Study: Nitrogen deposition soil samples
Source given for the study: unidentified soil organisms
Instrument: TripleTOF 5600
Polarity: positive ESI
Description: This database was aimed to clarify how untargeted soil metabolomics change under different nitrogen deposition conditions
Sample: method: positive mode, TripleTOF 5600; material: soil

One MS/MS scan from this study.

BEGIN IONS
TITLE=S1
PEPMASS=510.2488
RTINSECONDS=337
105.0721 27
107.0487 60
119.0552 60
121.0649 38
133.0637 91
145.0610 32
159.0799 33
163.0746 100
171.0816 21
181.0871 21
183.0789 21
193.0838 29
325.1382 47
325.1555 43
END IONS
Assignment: Composition C29H36NO7+; not identified further. Class: Benzene and substituted derivatives. A better scan would help confirm this. Confidence 0.96.
Peak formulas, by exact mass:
- 107.0487 C7H7O+
- 121.0649 C8H9O+
- 133.0637 C9H9O+
- 159.0799 C11H11O+
- 163.0746 C10H11O2+
- 171.0816 C12H11O+
- 181.0871 C10H13O3+
